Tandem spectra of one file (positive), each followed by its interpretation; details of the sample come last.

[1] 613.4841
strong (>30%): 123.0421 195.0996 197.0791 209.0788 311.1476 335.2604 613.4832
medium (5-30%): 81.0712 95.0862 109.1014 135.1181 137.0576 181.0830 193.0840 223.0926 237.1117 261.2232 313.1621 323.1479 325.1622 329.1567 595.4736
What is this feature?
Ion formula C39H65O5+; adduct and structure open. A better scan would help confirm this. RT = 604 s

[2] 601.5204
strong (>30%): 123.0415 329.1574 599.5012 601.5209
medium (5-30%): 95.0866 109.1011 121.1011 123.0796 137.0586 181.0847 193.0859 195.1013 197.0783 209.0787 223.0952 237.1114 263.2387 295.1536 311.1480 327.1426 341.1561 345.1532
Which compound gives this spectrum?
Ion formula C39H69O4+; adduct and structure open. A better scan would help confirm this. RT = 633 s

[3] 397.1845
strong (>30%): 121.0637 [C6H10NaO+] 123.0420 123.0807 209.0787 237.1074 394.3491 395.3514
medium (5-30%): 109.1026 113.0593 [C6H9O2+] 123.1176 [C9H15+] 134.0977 137.0590 153.0525 [C6H10NaO3+] 179.0697 181.0835 [C8H14NaO3+] 193.0854 197.0798 [C8H14NaO4+] 223.0937 251.1263 [C12H20NaO4+] 267.1184 395.2045 397.1800 [C18H30NaO8+ (precursor)]
Identity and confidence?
C18H30NaO8+; most likely C18H30O8 as [M+Na]+. No structure assigned. A better scan would help confirm this. Confidence 0.81. RT = 626 s

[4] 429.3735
strong (>30%): 165.0913 [C10H13O2+]
medium (5-30%): 123.0417 149.0960 [C10H13O+] 163.1117 [C11H15O+] 166.0937 175.1122 [C12H15O+] 177.0908 [C11H13O2+] 187.1112 191.1066 [C12H15O2+] 205.1229 [C13H17O2+] 209.0797 219.1392 [C14H19O2+] 429.3741 [C29H49O2+ (precursor)]
weak (<5%): 109.1013 [C8H13+] 121.1016 123.1165 159.1170 164.0819 167.0711 173.1324 201.1280 [C14H17O+] 223.0962
Best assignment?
C29H49O2+; most likely C29H48O2 as [M+H]+. No structure assigned. Likely class: Prenol lipids. Confidence 0.71. RT = 634 s.
Chance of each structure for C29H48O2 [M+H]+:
  C=C(C)CCCC(C)CCCC(C)CCCC1(C)CCc2c(C)c(O)c(C)c(C)c2O1, p=0.30
  C=C(C)C(CCC(C)CCCC(C)C)CCC1(C)CCc2c(C)c(O)c(C)c(C)c2O1, p=0.03
  none of these, p=0.67

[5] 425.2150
strong (>30%): 123.0417 165.0912 [C10H13O2+] 237.1099 [C11H18NaO4+]
medium (5-30%): 81.0707 [C6H9+] 95.0859 [C7H11+] 107.0851 [C8H11+] 109.1016 [C8H13+] 121.0644 [C8H9O+] 123.0810 123.1165 [C9H15+] 137.0576 163.1488 [C12H19+] 166.0928 179.0666 181.0845 [C8H14NaO3+] 193.0829 205.1230 [C13H17O2+] 209.0789 223.0936 235.1304 [C12H20NaO3+] 295.1497 425.2108
Identity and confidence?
C20H34NaO8+; most likely C20H34O8 as [M+Na]+. No structure assigned. A better scan would help confirm this. Confidence 0.71. RT = 597 s

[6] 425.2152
strong (>30%): 165.0916 [C10H13O2+]
medium (5-30%): 109.1025 [C8H13+] 121.1022 [C9H13+] 123.0421 123.0811 123.1175 [C9H15+] 137.0587 137.0975 [C9H13O+] 149.0964 [C10H13O+] 163.1116 [C11H15O+] 164.0833 166.0954 177.0926 179.0670 179.1057 [C9H16NaO2+] 181.0845 [C8H14NaO3+] 191.1089 193.0833 [C9H14NaO3+] 195.0987 205.1222 [C13H17O2+] 209.0786 237.1111 [C11H18NaO4+]
Identity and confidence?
C20H34NaO8+; most likely C20H34O8 as [M+Na]+. No structure assigned. A better scan would help confirm this. Confidence 0.80. RT = 634 s

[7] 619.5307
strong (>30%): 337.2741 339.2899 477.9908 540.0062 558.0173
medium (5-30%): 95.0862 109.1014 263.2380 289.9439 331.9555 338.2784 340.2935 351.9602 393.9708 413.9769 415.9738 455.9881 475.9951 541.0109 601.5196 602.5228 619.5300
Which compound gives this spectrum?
Tentative composition C39H71O5+. Much of the strong signal is not assigned to this ion. RT = 632 s

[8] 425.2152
strong (>30%): 165.0920 [C10H13O2+]
medium (5-30%): 81.0703 [C6H9+] 95.0852 [C7H11+] 109.1022 [C8H13+] 123.0422 137.0974 [C9H13O+] 137.1329 [C10H17+] 164.0835 [C10H12O2+•] 166.0954 177.0904 179.0698 181.0835 [C8H14NaO3+] 183.0637 [C7H12NaO4+] 191.1043 [C10H16NaO2+] 195.0991 [C9H16NaO3+] 205.1214 [C11H18NaO2+] 209.0792 235.1332 [C14H19O3+] 237.1091 295.1524 [C14H24NaO5+] 423.2042 425.2175 [C20H34NaO8+ (precursor)]
Identity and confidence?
C20H34NaO8+; most likely C20H34O8 as [M+Na]+. No structure assigned. A better scan would help confirm this. Confidence 0.85. RT = 604 s

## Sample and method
Source given for the study: food metagenome
Instrument: maXis
Study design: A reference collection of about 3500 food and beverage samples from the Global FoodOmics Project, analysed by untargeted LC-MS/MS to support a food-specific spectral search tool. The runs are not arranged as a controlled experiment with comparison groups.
This injection: extract: ethanol; method: C18 RP-UHPLC, Bruker maXis Impact Q-TOF, positive mode LC-MS/MS; material: food and beverage
Data set: Global Foodomics dataset 3500
